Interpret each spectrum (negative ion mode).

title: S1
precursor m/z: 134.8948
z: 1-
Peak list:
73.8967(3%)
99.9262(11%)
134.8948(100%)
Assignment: Reads as inorganic or metal-containing ion. This scan alone may not settle the call. Confidence 0.78. The spectrum may be mixed. RT 1187 s. CE 77.

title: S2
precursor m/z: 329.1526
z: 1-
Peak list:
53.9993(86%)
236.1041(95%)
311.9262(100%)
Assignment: Ion formula C17H26ClO4-; adduct and structure open. This ion alone may not settle the call. RT 1182 s. CE 77.

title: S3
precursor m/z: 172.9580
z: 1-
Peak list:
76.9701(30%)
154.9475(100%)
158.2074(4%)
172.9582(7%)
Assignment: Reads as inorganic or metal-containing ion. This scan alone may not settle the call. Confidence 0.78. RT 1179 s. CE 77.

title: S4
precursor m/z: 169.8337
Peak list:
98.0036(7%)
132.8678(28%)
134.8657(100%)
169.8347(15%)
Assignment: Reads as inorganic or metal-containing ion. This scan alone may not settle the call. Confidence 0.78. RT 1179 s. CE 77.

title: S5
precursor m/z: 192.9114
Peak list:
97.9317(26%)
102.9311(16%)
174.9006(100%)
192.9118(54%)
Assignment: Reads as inorganic or metal-containing ion. This scan alone may not settle the call. Confidence 0.78. RT 1181 s. CE 77.

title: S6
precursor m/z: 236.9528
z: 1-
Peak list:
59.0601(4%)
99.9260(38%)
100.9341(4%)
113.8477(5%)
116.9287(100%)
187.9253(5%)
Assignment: Reads as inorganic or metal-containing ion. This scan alone may not settle the call. Confidence 0.78. RT 1182 s. CE 77.

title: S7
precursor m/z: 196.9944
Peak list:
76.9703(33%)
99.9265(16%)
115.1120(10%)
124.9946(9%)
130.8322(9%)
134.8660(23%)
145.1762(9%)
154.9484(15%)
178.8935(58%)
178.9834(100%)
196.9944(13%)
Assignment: Reads as inorganic or metal-containing ion. Confidence 0.80. The spectrum may be mixed. RT 1184 s. CE 77.

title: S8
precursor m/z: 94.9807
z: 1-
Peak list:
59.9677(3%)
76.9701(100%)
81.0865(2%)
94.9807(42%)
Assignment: Likely formula CH4O3S ([M-H]-, ion CH3O3S-). Confidence 0.71. RT 1185 s. CE 77.
Possible structures for CH4O3S [M-H]- (probability): Methanesulfonic acid, CS(=O)(=O)O (0.24) | C=S(=O)(O)O (0.03) | other (0.73)
Peaks: m/z 76.9701 CHO2S- loss of H2O | m/z 94.9807 precursor

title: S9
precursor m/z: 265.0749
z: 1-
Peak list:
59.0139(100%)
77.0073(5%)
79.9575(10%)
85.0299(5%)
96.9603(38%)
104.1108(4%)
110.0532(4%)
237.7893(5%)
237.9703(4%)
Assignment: Likely formula C10H18O6S ([M-H]-, ion C10H17O6S-). This scan alone may not settle the call. Confidence 0.72. RT 1180 s. CE 77.
Peaks: m/z 59.0139 C2H3O2- | m/z 77.0073 C2H5OS- loss of C8H12O5 | m/z 85.0299 C4H5O2- loss of C6H12O4S | m/z 96.9603 HO4S- loss of C10H16O2

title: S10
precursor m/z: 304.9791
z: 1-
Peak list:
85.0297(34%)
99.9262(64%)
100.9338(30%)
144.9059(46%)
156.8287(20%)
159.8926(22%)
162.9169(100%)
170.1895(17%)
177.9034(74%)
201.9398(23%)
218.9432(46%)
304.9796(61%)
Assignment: Reads as inorganic or metal-containing ion. Confidence 0.80. RT 1179 s. CE 77.

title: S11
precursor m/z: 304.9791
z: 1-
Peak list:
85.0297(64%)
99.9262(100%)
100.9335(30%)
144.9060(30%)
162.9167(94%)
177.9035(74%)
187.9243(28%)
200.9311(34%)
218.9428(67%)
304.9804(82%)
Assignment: Reads as inorganic or metal-containing ion. Confidence 0.80. RT 1187 s. CE 77.

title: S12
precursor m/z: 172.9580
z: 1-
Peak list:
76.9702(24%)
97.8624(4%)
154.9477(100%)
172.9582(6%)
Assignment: Reads as inorganic or metal-containing ion. This scan alone may not settle the call. Confidence 0.78. RT 1183 s. CE 77.

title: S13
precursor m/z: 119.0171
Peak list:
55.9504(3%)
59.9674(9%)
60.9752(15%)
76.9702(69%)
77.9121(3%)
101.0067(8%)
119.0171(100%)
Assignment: Best ion formula, uncertain: C4H7O2S-. Class: Sulfonyls. Confidence 0.51. RT 1186 s. CE 77.
Peaks: m/z 60.9752 CHOS- loss of C3H6O | m/z 76.9702 CHO2S- loss of C3H6 | m/z 101.0067 C4H5OS- loss of H2O | m/z 119.0171 precursor

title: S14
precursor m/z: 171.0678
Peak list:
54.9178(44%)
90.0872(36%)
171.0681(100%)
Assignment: Ion formula C9H7N4-; adduct and structure open. This scan alone may not settle the call. The spectrum may be mixed. RT 1188 s. CE 77.

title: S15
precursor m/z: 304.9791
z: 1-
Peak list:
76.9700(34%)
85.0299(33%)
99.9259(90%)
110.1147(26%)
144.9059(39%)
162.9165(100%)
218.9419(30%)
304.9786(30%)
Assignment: Reads as inorganic or metal-containing ion. Confidence 0.80. RT 1183 s. CE 77.

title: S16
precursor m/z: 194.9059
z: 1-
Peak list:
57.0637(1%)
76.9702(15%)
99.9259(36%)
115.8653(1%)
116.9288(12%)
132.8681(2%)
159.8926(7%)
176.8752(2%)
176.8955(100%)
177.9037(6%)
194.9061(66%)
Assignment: Reads as inorganic or metal-containing ion. Confidence 0.80. RT 1179 s. CE 77.

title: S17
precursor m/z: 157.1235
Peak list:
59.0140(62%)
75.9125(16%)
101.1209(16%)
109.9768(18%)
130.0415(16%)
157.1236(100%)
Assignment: Likely formula C9H18O2 ([M-H]-, ion C9H17O2-). The spectrum may be mixed. RT 1179 s. CE 77.

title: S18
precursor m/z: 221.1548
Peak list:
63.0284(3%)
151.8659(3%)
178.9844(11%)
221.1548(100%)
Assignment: Best ion formula, uncertain: C14H21O2-. Possibly formed in the source. RT 1187 s. CE 77.

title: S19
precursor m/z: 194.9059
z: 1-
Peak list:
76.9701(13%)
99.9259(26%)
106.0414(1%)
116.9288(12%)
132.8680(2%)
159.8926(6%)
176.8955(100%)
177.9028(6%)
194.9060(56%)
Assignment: Reads as inorganic or metal-containing ion. Confidence 0.80. RT 1183 s. CE 77.

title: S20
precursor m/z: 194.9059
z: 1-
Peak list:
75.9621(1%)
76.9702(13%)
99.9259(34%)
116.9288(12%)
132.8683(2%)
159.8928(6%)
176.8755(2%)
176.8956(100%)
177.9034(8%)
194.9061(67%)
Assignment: Reads as inorganic or metal-containing ion. Confidence 0.80. RT 1186 s. CE 77.

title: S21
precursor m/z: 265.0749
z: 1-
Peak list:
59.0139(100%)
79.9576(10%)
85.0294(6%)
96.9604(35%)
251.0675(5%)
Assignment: Likely formula C10H18O6S ([M-H]-, ion C10H17O6S-). This scan alone may not settle the call. Confidence 0.72. RT 1183 s. CE 77.
Peaks: m/z 59.0139 C2H3O2- | m/z 85.0294 C4H5O2- loss of C6H12O4S | m/z 96.9604 HO4S- loss of C10H16O2

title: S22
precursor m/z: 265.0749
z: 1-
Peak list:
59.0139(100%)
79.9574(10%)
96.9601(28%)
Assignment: Ion formula C10H17O6S-; adduct and structure open. This scan alone may not settle the call. Confidence 0.93. RT 1186 s. CE 77.
Peaks: m/z 59.0139 C2H3O2- | m/z 96.9601 HO4S- loss of C10H16O2

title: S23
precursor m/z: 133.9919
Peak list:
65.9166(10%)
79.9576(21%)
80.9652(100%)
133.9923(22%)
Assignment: [M-H]- of C3H5NO3S; best candidate, uncertain: 2-cyanoethanesulfonic acid, N#CCCS(=O)(=O)O. Confidence 0.55. RT 1177 s. CE 77.
Possible structures for C3H5NO3S [M-H]- (probability): 2-cyanoethanesulfonic acid, N#CCCS(=O)(=O)O (0.55) | propa-1,2-dienylsulfamic acid, C=C=CNS(=O)(=O)O (0.04) | 1-cyanoethyl hydrogen sulfite, CC(C#N)OS(=O)O (0.03) | other (0.38)
Peaks: m/z 80.9652 HO3S- loss of C3H3N | m/z 133.9923 precursor

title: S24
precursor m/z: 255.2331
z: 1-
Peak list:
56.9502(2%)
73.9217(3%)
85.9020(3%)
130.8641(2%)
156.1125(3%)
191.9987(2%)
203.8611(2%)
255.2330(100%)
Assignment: Best ion formula, uncertain: C16H31O2-. RT 1187 s. CE 77.

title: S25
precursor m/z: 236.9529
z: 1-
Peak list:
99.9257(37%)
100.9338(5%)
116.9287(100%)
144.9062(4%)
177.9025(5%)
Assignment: Likely iron adduct ion: FeC5H9O5S-. Confidence 0.60. RT 1178 s. CE 77.

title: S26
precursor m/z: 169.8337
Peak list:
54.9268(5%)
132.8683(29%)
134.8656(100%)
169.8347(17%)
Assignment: Reads as inorganic or metal-containing ion. This scan alone may not settle the call. Confidence 0.78. RT 1186 s. CE 77.

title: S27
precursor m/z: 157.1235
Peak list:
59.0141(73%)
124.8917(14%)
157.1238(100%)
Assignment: Likely formula C9H18O2 ([M-H]-, ion C9H17O2-). Confidence 0.75. The spectrum may be mixed. RT 1183 s. CE 77.
Peaks: m/z 59.0141 C2H3O2- loss of C7H14 | m/z 157.1238 precursor

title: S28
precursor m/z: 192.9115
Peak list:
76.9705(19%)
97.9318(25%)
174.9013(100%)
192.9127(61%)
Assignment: Reads as inorganic or metal-containing ion. This scan alone may not settle the call. Confidence 0.78. RT 1178 s. CE 77.

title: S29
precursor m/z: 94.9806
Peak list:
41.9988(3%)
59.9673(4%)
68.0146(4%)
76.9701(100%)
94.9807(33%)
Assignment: Ion formula CH3O3S-; adduct and structure open. This scan alone may not settle the call. Confidence 0.94. RT 1181 s. CE 77.
Possible structures for CH4O3S [M-H]- (probability): C=S(=O)(O)O (0.05) | Methanesulfonic acid, CS(=O)(=O)O (0.05) | other (0.90)
Peaks: m/z 76.9701 CHO2S- loss of H2O | m/z 94.9807 precursor

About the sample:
Source: Escherichia coli
Acquired on: Thermo Orbitrap Exploris 240
Time: 2 h
Material: bacterial cell pellet
Dose: 4x MIC
Strain: clinical isolate
Project: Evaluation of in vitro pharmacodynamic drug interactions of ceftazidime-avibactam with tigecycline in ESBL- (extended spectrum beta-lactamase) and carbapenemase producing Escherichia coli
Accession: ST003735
